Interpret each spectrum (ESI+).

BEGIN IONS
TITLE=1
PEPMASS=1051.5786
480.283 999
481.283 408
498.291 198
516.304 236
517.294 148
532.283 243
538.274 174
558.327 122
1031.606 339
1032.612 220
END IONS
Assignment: Ion formula probably C54H89N2O14P2+. This spectrum alone may not be enough to confirm it. RT = 4.0 min

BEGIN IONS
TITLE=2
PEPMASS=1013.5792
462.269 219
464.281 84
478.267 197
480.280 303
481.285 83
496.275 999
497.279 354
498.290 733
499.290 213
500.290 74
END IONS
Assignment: Ion formula probably C52H89N2O13S2+. Another ion of the same compound would help confirm this. RT = 4.2 min.
Assigned peaks: 500.290 = C22H46NO9S+

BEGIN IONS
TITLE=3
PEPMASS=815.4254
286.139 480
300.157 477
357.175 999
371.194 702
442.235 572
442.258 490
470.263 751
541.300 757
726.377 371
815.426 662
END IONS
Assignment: Ion formula probably C34H59N10O13+. RT = 3.6 min.
Assigned peaks: 815.426 = C34H59N10O13+ precursor; 726.377 = C31H52N9O11+ (C3H7NO2 lost); 286.139 = C12H20N3O5+

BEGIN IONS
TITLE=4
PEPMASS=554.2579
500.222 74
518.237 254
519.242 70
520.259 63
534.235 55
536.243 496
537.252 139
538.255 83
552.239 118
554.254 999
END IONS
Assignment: Mass differences fit 2 H2O to 518.237. Formula: undetermined. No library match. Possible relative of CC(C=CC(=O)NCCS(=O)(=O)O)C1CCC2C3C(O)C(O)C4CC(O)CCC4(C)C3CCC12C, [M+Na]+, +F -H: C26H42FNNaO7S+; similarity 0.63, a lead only. RT = 3.8 min

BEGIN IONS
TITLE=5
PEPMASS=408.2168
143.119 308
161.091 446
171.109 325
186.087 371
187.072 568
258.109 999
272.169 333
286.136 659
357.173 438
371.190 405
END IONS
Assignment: By mass alone: 161.091 C6H13N2O3+, 143.119 C7H15N2O+. Formula: undetermined. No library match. RT = 3.6 min

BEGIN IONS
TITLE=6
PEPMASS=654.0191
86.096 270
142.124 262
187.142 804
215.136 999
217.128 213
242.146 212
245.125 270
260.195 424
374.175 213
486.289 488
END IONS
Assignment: By mass alone: 86.096 C5H12N+. Possible markers: 86.096 (leucine or isoleucine immonium). Formula: undetermined. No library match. RT = 4.8 min

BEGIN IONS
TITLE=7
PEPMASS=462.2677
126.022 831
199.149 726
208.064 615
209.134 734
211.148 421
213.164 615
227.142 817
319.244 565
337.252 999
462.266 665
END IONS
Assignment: Ion formula probably C26H40NO4S+. RT = 4.4 min.
Assigned peaks: 462.266 = C26H40NO4S+ precursor; 337.252 = C24H33O+; 319.244 = C21H35S+; 213.164 = C16H21+; 211.148 = C16H19+; 209.134 = C16H17+; 208.064 = C7H14NO4S+; 199.149 = C15H19+; 126.022 = C2H8NO3S+

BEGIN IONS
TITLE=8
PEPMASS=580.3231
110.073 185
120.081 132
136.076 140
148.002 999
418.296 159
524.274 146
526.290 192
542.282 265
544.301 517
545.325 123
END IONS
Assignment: The ion is C29H51NNaO7S+. A better scan would help confirm this. RT = 4.9 min

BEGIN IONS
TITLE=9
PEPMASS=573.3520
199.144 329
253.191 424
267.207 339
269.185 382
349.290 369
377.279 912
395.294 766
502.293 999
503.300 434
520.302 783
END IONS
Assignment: Ion C29H53N2O7S+, likely [M+NH4]+ of C29H49NO7S; structure open. Class: Steroids and steroid derivatives. RT = 4.8 min.
Assigned peaks: 502.293 = C26H46O7S+•; 377.279 = C22H37N2O3+; 269.185 = C14H25N2O3+; 267.207 = C15H27N2O2+; 253.191 = C14H25N2O2+; 199.144 = C10H19N2O2+

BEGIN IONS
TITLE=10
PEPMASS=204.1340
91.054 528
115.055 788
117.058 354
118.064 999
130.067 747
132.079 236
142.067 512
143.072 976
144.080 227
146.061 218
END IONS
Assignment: Formula: undetermined. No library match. RT = 3.2 min

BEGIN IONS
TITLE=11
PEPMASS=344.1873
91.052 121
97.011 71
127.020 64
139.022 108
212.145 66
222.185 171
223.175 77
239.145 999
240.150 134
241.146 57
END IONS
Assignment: Ion formula probably C17H30NO4S+. RT = 5.3 min.
Assigned peaks: 239.145 = C14H23OS+; 222.185 = C14H24NO+; 139.022 = C7H7OS+; 127.020 = C6H7OS+; 97.011 = C5H5S+

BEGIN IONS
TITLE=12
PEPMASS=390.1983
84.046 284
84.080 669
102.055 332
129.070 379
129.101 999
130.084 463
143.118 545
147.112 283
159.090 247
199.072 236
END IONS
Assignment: By mass alone: 143.118 C7H15N2O+, 129.070 C10H9+, 102.055 C4H8NO2+, 84.080 C5H10N+. Possible markers: 84.080 (lysine or pipecolate immonium). Formula: undetermined. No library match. RT = 3.5 min

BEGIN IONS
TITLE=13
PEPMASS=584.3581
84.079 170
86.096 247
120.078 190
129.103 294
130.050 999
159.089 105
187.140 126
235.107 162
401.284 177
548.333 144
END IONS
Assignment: By mass alone: 130.050 C5H8NO3+, 86.096 C5H12N+. Possible markers: 86.096 (leucine or isoleucine immonium). Formula: undetermined. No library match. RT = 5.3 min

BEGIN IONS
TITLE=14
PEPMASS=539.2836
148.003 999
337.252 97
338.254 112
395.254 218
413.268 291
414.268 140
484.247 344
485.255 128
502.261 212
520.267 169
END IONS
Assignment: Ion formula probably C26H45NNaO7S+. The selected precursor is its M+1 isotope peak. RT = 4.6 min

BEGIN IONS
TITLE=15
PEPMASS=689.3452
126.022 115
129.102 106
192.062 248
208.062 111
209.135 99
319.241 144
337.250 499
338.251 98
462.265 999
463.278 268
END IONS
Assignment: Ion formula probably C36H53N2O9S+. RT = 5.4 min.
Assigned peaks: 209.135 = C13H21S+; 208.062 = C13H8N2O+•; 129.102 = C6H13N2O+; 126.022 = C2H8NO3S+
Candidates for C36H52N2O9S [M+H]+, with the chance of each: CC(CCC(=O)NCCS(=O)(=O)O)C1CCC2C3C(O)CC4CC(OC(=O)CC5C(=O)Nc6ccccc65)CCC4(C)C3CC(O)C12C (in silico) 0.16; other 0.84

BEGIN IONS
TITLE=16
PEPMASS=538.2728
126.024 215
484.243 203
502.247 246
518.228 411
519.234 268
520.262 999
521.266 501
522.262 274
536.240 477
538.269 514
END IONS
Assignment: Mass differences fit H2O to 520.262, 3 H2O to 484.243. Formula: undetermined. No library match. RT = 3.8 min

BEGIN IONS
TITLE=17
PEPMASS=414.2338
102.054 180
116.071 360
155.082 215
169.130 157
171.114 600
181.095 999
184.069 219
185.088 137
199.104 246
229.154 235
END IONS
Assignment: Ion formula probably C18H32N5O6+. RT = 3.4 min.
Assigned peaks: 199.104 = C4H15N4O5+; 155.082 = C7H11N2O2+; 116.071 = C5H10NO2+; 102.054 = C4H8NO2+

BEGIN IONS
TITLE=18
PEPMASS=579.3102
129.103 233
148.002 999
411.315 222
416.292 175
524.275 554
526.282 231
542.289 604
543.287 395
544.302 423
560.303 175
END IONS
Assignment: By mass alone: 129.103 C6H13N2O+. Formula: undetermined. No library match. RT = 4.9 min

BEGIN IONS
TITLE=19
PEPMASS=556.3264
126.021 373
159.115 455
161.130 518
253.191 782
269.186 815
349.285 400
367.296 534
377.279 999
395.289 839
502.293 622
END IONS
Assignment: Ion formula probably C29H50NO7S+. A better scan would help confirm this. RT = 4.8 min

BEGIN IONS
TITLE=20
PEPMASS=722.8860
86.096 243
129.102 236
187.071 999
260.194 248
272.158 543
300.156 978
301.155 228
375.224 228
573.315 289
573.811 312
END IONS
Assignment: By mass alone: 129.102 C6H13N2O+, 86.096 C5H12N+. Possible markers: 86.096 (leucine or isoleucine immonium). Formula: undetermined. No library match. RT = 4.9 min

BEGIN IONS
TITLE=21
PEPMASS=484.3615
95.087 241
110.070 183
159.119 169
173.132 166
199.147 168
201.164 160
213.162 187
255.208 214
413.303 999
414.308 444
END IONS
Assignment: Ion formula probably C27H50NO6+. RT = 5.5 min.
Assigned peaks: 413.303 = C27H41O3+ (H9NO3 lost); 201.164 = C15H21+; 199.147 = C15H19+; 173.132 = C13H17+; 95.087 = C7H11+
Candidates for C27H46O6 [M+NH4]+, with the chance of each: CC(CC(O)CC(C)C1CCC2C3C(O)CC4CC(O)CCC4(C)C3CC(O)C12C)C(=O)O 0.10; CC(CCC(O)C(C)C(=O)O)C1CCC2C3C(O)CC4CC(O)CCC4(C)C3CC(O)C12C 0.08; CC(CCCC(C)C1CCC2C3C(O)C(O)C4CC(O)CCC4(C)C3CC(O)C12C)C(=O)O 0.07; COCCOC(=O)CCC(C)C1CCC2C3C(O)CC4CC(O)CCC4(C)C3CC(O)C12C 0.05; CC(CCCC(C)C1C(O)CC2C3C(O)CC4CC(O)CCC4(C)C3CC(O)C21C)C(=O)O 0.04; other 0.66

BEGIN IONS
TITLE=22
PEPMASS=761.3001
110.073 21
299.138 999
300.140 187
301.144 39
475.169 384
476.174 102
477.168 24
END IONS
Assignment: Tentatively Bilirubin glucuronide, C=CC1=C(C)C(=Cc2[nH]c(Cc3[nH]c(C=C4NC(=O)C(C)=C4C=C)c(C)c3CCC(=O)O)c(CCC(=O)OC3OC(C(=O)O)C(O)C(O)C3O)c2C)NC1=O or a related isomer (C39H44N4O12, [M+H]+). RT = 5.3 min.
Assigned peaks: 299.138 = C17H19N2O3+
Candidates for C39H44N4O12 [M+H]+, with the chance of each: Bilirubin glucuronide, C=CC1=C(C)C(=Cc2[nH]c(Cc3[nH]c(C=C4NC(=O)C(C)=C4C=C)c(C)c3CCC(=O)O)c(CCC(=O)OC3OC(C(=O)O)C(O)C(O)C3O)c2C)NC1=O 0.23; mono(glucosyluronic acid)bilirubin, C=CC1=C(C)C(=Cc2[nH]c(Cc3[nH]c(C=C4NC(=O)C(C)=C4C=C)c(C)c3CCC(=O)OC3OC(C(=O)O)C(O)C(O)C3O)c(CCC(=O)O)c2C)NC1=O 0.21; C=CC1=C(C)C(=Cc2[nH]c(Cc3[nH]c(C=C4NC(=O)C(C)=C4C=C)c(C)c3CCC(=O)O)c(CCC(=O)OC3C(O)C(O)OC(C(=O)O)C3O)c2C)NC1=O 0.03; C=CC1=C(C)C(=Cc2[nH]c(Cc3[nH]c(C=C4NC(=O)C(C)=C4C=C)c(C)c3CCC(=O)O)c(CCC(=O)OC3C(O)OC(C(=O)O)C(O)C3O)c2C)NC1=O 0.03; other 0.50

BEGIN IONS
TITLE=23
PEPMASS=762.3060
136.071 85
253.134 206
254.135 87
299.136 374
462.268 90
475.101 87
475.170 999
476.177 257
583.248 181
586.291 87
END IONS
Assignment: Tentatively Bilirubin glucuronide, C=CC1=C(C)C(=Cc2[nH]c(Cc3[nH]c(C=C4NC(=O)C(C)=C4C=C)c(C)c3CCC(=O)O)c(CCC(=O)OC3OC(C(=O)O)C(O)C(O)C3O)c2C)NC1=O or a related isomer (C39H44N4O12, [M+H]+). Class: Tetrapyrroles and derivatives. The selected precursor is its M+1 isotope peak. RT = 5.4 min

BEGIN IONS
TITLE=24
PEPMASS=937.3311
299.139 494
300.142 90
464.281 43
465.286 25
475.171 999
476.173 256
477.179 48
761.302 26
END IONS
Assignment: Tentatively Bilirubin diglucuronide, C=CC1=C(C)C(=Cc2[nH]c(Cc3[nH]c(C=C4NC(=O)C(C)=C4C=C)c(C)c3CCC(=O)OC3OC(C(=O)O)C(O)C(O)C3O)c(CCC(=O)OC3OC(C(=O)O)C(O)C(O)C3O)c2C)NC1=O or a related isomer (C45H52N4O18, [M+H]+). Class: Tetrapyrroles and derivatives. RT = 5.0 min.
Assigned peaks: 464.281 = C29H38NO4+; 299.139 = C17H19N2O3+
Candidates for C45H52N4O18 [M+H]+, with the chance of each: Bilirubin diglucuronide, C=CC1=C(C)C(=Cc2[nH]c(Cc3[nH]c(C=C4NC(=O)C(C)=C4C=C)c(C)c3CCC(=O)OC3OC(C(=O)O)C(O)C(O)C3O)c(CCC(=O)OC3OC(C(=O)O)C(O)C(O)C3O)c2C)NC1=O 0.30; C=CC1=C(C)C(OC(=O)C2OC(O)C(O)C(O)C2O)=NC1=Cc1[nH]c(Cc2[nH]c(C=C3N=C(OC(=O)C4OC(O)C(O)C(O)C4O)C(C=C)=C3C)c(C)c2CCC(=O)O)c(CCC(=O)O)c1C 0.04; other 0.66

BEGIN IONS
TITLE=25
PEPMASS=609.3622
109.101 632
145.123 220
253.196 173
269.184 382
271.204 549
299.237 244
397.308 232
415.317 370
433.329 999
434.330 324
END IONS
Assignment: Ion C33H53O10+, likely [M+H]+ of C33H52O10; structure open. RT = 5.5 min.
Assigned peaks: 433.329 = C27H45O4+; 397.308 = C27H41O2+; 299.237 = C21H31O+; 271.204 = C19H27O+; 253.196 = C19H25+; 145.123 = C8H17O2+; 109.101 = C8H13+

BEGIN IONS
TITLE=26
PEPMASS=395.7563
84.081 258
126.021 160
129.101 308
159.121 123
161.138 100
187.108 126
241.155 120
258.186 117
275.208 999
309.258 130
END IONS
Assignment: By mass alone: 84.081 C5H10N+. Possible markers: 84.081 (lysine or pipecolate immonium). Formula: undetermined. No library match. RT = 4.0 min

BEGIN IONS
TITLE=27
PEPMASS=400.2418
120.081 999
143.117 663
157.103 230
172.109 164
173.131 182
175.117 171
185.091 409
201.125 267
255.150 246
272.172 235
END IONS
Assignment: By mass alone: 120.081 C8H10N+. Possible markers: 120.081 (phenylalanine immonium). Formula: undetermined. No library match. RT = 4.3 min

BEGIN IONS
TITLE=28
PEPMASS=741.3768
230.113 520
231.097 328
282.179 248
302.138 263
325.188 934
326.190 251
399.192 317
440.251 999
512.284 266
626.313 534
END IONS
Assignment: Ion formula probably C32H53N8O12+. RT = 3.1 min.
Assigned peaks: 626.313 = C27H44N7O10+; 302.138 = C17H20NO4+; 231.097 = C9H15N2O5+; 230.113 = C9H16N3O4+

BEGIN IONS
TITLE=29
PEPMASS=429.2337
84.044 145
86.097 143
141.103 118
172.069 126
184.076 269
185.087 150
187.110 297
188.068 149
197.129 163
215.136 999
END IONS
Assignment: By mass alone: 141.103 C7H13N2O+, 86.097 C5H12N+, 84.044 C4H6NO+. Formula: undetermined. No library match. RT = 3.3 min

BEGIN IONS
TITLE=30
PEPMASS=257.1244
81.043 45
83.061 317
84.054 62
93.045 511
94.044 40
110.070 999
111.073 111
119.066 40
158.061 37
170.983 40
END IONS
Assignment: By mass alone: 93.045 C5H5N2+, 83.061 C4H7N2+. Formula: undetermined. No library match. RT = 3.0 min

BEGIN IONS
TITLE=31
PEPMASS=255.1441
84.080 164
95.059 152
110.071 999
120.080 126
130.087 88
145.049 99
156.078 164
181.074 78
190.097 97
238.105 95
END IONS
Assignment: By mass alone: 130.087 C6H12NO2+, 120.080 C8H10N+, 110.071 C5H8N3+, 84.080 C5H10N+. Possible markers: 110.071 (histidine immonium), 84.080 (lysine or pipecolate immonium). Candidate ion formulas, none certain: C11H19N4O3+, score 0.14. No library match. RT = 3.5 min

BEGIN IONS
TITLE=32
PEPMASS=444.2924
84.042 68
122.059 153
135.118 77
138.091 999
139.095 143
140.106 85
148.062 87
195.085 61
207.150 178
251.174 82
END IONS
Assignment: Tentatively 2-(17-carboxyheptadecanoylamino)pentanedioic acid, O=C(O)CCCCCCCCCCCCCCCCC(=O)NC(CCC(=O)O)C(=O)O or a related isomer (C23H41NO7, [M+H]+). A better scan would help confirm this. RT = 5.1 min.
Assigned peaks: 138.091 = C8H12NO+; 122.059 = C7H8NO+
Candidates for C23H41NO7 [M+H]+, with the chance of each: 2-(17-carboxyheptadecanoylamino)pentanedioic acid, O=C(O)CCCCCCCCCCCCCCCCC(=O)NC(CCC(=O)O)C(=O)O 0.59; other 0.41

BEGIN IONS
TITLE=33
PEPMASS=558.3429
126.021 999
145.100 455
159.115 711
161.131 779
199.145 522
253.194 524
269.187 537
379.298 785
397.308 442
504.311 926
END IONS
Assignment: The ion is C29H52NO7S+. A better scan would help confirm this. RT = 4.9 min

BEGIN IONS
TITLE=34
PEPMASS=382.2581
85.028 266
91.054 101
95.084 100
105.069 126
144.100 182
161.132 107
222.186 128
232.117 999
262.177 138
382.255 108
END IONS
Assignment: Ion formula probably C21H36NO5+. RT = 5.4 min.
Assigned peaks: 382.255 = C21H36NO5+ precursor; 232.117 = C10H18NO5+; 222.186 = C14H24NO+; 161.132 = C12H17+; 105.069 = C8H9+; 91.054 = C7H7+; 85.028 = C4H5O2+

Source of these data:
Sample origin: Mus musculus
Acquired on: maXis
Study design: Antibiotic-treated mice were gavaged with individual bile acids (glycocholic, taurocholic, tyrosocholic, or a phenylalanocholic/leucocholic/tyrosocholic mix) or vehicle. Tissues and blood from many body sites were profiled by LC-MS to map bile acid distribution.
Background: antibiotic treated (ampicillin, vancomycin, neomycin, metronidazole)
Health: healthy
Method: C18 reverse phase, ESI positive, maXis Impact HD
Treatment: gavage of Taurocholic acid
Material: jejunum
Extract: methanol-water (7:3)
Dataset: Antibiotic Mice All Tissue
MassIVE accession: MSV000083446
